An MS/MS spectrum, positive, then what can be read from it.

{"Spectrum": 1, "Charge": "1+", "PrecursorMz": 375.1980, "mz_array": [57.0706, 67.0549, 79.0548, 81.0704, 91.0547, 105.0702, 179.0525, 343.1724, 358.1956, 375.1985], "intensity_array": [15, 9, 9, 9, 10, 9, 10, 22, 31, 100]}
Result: Best ion formula, uncertain: C22H31O3S+. A better scan would help confirm this. Retention 3.2 min.
Structure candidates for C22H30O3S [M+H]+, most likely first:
- Cc1cc(O)c(C(C)(C)C)cc1S(=O)c1cc(C(C)(C)C)c(O)cc1C 0.12
- Cc1cc(S(=O)c2cc(C)c(O)c(C(C)(C)C)c2)cc(C(C)(C)C)c1O 0.08
- something else 0.80
Peak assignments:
- 57.0706 C4H9+
- 67.0549 C5H7+
- 79.0548 C6H7+
- 81.0704 C6H9+
- 91.0547 C7H7+
- 105.0702 C8H9+
- 179.0525 C10H11OS+
- 343.1724 C21H27O2S+ (CH4O lost)
- 358.1956 C22H30O2S+•
- 375.1985 C22H31O3S+ precursor

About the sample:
Organism or sample type: Mus musculus
Instrument: Q Exactive
Extract: methanol-water (1:1)
Latitude and longitude as deposited: 35.19 N, 97.44 W
Method: C8 column, positive mode, Q Exactive
Material: heart slices
Title: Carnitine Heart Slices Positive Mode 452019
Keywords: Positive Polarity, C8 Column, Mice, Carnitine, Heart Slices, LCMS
